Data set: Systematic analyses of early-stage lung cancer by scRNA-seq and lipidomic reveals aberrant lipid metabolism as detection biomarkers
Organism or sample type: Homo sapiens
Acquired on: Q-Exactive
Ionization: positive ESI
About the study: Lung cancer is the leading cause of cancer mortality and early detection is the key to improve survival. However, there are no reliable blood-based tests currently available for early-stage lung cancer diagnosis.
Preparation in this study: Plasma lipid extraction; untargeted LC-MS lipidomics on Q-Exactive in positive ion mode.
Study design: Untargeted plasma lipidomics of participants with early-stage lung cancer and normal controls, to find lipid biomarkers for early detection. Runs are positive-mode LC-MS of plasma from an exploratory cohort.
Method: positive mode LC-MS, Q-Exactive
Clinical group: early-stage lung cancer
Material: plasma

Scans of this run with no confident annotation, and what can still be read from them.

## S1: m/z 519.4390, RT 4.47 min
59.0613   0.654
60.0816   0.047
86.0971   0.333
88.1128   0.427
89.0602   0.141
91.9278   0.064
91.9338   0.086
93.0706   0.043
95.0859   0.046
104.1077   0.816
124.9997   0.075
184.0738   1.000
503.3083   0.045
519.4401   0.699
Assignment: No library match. No formula scored well. By mass alone: 104.1077 C5H14NO+, 89.0602 C4H9O2+, 88.1128 C5H14N+, 86.0971 C5H12N+, 59.0613 C2H7N2+.

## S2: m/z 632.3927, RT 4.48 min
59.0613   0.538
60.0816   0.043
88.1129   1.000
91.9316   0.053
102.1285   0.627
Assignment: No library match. No formula scored well. By mass alone: 102.1285 C6H16N+, 88.1129 C5H14N+, 59.0613 C2H7N2+.

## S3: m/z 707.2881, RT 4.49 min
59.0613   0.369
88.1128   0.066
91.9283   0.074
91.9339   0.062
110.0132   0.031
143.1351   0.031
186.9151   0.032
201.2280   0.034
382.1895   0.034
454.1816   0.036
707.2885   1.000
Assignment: Best ion formula, uncertain: C34H54KO9P2+. This ion alone may not settle the call.

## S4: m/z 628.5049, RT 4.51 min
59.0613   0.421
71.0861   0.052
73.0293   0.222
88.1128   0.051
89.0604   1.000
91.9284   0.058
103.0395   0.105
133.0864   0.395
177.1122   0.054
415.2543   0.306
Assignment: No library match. No formula scored well. By mass alone: 103.0395 C4H7O3+, 89.0604 C4H9O2+, 88.1128 C5H14N+, 73.0293 C3H5O2+, 71.0861 C5H11+, 59.0613 C2H7N2+.

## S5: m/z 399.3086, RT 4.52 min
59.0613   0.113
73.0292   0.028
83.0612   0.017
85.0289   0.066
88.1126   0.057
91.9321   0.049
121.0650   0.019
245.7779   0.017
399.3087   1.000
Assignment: The ion is C21H44NaO5+. This ion alone may not settle the call.

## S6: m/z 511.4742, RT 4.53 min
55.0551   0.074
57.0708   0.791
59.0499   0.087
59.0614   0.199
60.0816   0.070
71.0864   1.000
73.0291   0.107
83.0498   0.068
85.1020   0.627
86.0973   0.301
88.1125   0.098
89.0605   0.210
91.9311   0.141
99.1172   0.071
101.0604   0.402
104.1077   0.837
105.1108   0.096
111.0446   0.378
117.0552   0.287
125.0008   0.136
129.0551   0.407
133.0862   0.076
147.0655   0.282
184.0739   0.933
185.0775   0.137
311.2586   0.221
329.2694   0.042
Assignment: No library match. No formula scored well. By mass alone: 117.0552 C5H9O3+, 104.1077 C5H14NO+, 99.1172 C7H15+, 89.0605 C4H9O2+, 88.1125 C5H14N+, 86.0973 C5H12N+, 85.1020 C6H13+, 73.0291 C3H5O2+, 71.0864 C5H11+, 60.0816 C3H10N+, 59.0614 C2H7N2+, 59.0499 C3H7O+, 57.0708 C4H9+, 55.0551 C4H7+.

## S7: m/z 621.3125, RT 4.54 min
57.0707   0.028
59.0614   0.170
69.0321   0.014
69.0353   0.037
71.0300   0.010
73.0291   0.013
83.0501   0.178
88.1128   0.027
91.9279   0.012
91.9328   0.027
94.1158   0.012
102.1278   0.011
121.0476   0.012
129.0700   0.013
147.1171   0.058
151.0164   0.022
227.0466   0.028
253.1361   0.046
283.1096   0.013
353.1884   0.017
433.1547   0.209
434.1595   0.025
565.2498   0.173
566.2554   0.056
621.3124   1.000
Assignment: Best ion formula, uncertain: C33H51O7P2+. Confidence 0.58.
Fragment ions: 621.3124 = precursor | 565.2498 = C29H43O7P2+ loss of C4H8 | 433.1547 = C19H31O7P2+ | 353.1884 = C19H30O4P+ | 283.1096 = C14H20O4P+ | 227.0466 = C10H12O4P+ | 151.0164 = C4H8O4P+ | 147.1171 = C11H15+ | 129.0700 = C10H9+ | 83.0501 = C5H7O+ | 73.0291 = C3H5O2+ | 57.0707 = C4H9+
Candidates for C33H50O7P2 [M+H]+, with the chance of each: CC(C)(C)c1ccc(OP2OCC3(CO2)COP(=O)(Oc2ccc(C(C)(C)C)cc2C(C)(C)C)OC3)c(C(C)(C)C)c1 0.30 | something else 0.70

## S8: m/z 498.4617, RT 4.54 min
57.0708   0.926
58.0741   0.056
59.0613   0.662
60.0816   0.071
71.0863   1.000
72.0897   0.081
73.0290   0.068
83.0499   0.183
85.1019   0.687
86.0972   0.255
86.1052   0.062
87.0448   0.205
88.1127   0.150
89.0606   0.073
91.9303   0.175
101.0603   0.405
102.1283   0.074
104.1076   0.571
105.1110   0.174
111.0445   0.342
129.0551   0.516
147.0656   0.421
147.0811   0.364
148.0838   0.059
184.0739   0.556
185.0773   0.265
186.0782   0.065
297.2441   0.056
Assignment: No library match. Ranked ion formulas (unconfirmed): C29H60N3O3+ (86% of fragment height). By mass alone: 104.1076 C5H14NO+, 102.1283 C6H16N+, 89.0606 C4H9O2+, 88.1127 C5H14N+, 87.0448 C4H7O2+, 86.0972 C5H12N+, 85.1019 C6H13+, 73.0290 C3H5O2+, 71.0863 C5H11+, 60.0816 C3H10N+, 59.0613 C2H7N2+, 57.0708 C4H9+.

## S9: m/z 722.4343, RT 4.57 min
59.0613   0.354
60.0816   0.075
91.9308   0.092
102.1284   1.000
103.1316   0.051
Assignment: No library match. No formula scored well. By mass alone: 102.1284 C6H16N+, 60.0816 C3H10N+, 59.0613 C2H7N2+.

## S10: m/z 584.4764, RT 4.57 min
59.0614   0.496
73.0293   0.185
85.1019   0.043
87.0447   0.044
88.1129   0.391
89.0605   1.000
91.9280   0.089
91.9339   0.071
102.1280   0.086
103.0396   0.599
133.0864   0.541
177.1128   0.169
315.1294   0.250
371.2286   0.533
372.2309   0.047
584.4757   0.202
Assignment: The ion is C30H66NO9+. Class: Organooxygen compounds. A better scan would help confirm this. Confidence 0.91.
Fragment ions: 584.4757 = precursor | 371.2286 = C16H35O9+ | 177.1128 = C8H17O4+ | 133.0864 = C6H13O3+ | 103.0396 = C4H7O3+ | 89.0605 = C4H9O2+ | 87.0447 = C4H7O2+ | 85.1019 = C6H13+ | 73.0293 = C3H5O2+

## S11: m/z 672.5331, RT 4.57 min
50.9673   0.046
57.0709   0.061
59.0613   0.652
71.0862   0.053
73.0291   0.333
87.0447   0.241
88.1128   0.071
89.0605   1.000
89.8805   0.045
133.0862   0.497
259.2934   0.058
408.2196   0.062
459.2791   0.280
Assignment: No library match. No formula scored well. By mass alone: 89.0605 C4H9O2+, 88.1128 C5H14N+, 87.0447 C4H7O2+, 73.0291 C3H5O2+, 71.0862 C5H11+, 59.0613 C2H7N2+, 57.0709 C4H9+.

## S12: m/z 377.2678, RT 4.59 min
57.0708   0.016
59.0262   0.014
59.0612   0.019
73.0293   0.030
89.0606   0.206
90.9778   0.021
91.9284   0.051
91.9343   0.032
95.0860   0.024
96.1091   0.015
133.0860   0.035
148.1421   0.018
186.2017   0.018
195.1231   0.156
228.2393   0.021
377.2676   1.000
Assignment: Probably MG 18:2, C21H38O4, as [M+Na]+. This ion alone may not settle the call. Confidence 0.75.
Fragment ions: 377.2676 = precursor | 95.0860 = C7H11+ | 73.0293 = C3H5O2+ | 57.0708 = C4H9+

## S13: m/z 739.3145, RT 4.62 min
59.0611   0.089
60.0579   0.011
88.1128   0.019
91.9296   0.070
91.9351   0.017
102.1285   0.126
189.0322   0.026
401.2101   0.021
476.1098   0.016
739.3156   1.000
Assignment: Best ion formula, uncertain: C35H58KO10P2+. This ion alone may not settle the call.

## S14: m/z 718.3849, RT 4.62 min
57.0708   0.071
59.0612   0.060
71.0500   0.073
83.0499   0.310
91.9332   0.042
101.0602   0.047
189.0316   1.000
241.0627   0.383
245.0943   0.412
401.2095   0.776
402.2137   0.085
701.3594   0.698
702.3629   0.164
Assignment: Ion C35H62NO10P2+, likely [M+NH4]+ of C35H58O10P2; structure open. Confidence 0.75.
Fragment ions: 701.3594 = C35H59O10P2+ loss of NH3 | 401.2095 = C20H34O6P+ | 245.0943 = C11H18O4P+ | 241.0627 = C11H14O4P+ | 189.0316 = C7H10O4P+ | 101.0602 = C5H9O2+ | 83.0499 = C5H7O+ | 71.0500 = C4H7O+ | 57.0708 = C4H9+
Candidates for C35H58O10P2 [M+NH4]+, with the chance of each: COP(=O)(OCC(CO)(CO)COP(=O)(OC)Oc1ccc(C(C)(C)C)cc1C(C)(C)C)Oc1ccc(C(C)(C)C)cc1C(C)(C)C (in silico) 0.13 | something else 0.87

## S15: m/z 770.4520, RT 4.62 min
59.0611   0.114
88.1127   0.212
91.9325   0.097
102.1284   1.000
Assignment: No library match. No formula scored well. By mass alone: 102.1284 C6H16N+, 88.1127 C5H14N+, 59.0611 C2H7N2+.

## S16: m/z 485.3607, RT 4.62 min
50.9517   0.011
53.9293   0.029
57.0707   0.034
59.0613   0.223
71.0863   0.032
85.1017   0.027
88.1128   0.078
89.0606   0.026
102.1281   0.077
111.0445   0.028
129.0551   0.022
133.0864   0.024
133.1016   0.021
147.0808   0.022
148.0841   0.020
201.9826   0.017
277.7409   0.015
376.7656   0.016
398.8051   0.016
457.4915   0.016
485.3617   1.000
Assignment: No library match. Ranked ion formulas (unconfirmed): C26H49N2O6+ (74% of fragment height). By mass alone: 133.1016 C10H13+, 102.1281 C6H16N+, 89.0606 C4H9O2+, 88.1128 C5H14N+, 85.1017 C6H13+, 71.0863 C5H11+, 59.0613 C2H7N2+, 57.0707 C4H9+.

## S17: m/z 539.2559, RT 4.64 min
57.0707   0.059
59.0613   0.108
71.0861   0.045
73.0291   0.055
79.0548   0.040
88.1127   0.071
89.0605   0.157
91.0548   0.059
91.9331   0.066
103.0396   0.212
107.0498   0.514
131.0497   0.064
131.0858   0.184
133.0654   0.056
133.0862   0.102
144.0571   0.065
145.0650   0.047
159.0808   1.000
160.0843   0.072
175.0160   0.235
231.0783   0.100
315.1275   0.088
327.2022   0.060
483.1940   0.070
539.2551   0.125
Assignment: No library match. No formula scored well. By mass alone: 131.0858 C10H11+, 103.0396 C4H7O3+, 91.0548 C7H7+, 89.0605 C4H9O2+, 88.1127 C5H14N+, 73.0291 C3H5O2+, 59.0613 C2H7N2+, 57.0707 C4H9+.

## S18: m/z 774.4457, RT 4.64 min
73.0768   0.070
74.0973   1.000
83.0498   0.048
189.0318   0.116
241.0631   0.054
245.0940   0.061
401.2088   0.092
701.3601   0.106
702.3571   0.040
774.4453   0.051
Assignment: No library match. No formula scored well. By mass alone: 74.0973 C4H12N+, 73.0768 C3H9N2+.

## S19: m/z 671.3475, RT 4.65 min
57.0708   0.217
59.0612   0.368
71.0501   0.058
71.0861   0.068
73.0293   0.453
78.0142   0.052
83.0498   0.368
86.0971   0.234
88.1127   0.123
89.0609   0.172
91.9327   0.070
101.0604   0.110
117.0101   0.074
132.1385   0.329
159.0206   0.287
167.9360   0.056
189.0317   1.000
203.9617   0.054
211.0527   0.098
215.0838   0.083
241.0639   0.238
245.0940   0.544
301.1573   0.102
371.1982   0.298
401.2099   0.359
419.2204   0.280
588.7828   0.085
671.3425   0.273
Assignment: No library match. Ranked ion formulas (unconfirmed): C41H48N2NaO5+ (97% of fragment height). By mass alone: 132.1385 C7H18NO+, 89.0609 C4H9O2+, 88.1127 C5H14N+, 86.0971 C5H12N+, 73.0293 C3H5O2+, 71.0861 C5H11+, 71.0501 C4H7O+, 59.0612 C2H7N2+, 57.0708 C4H9+.
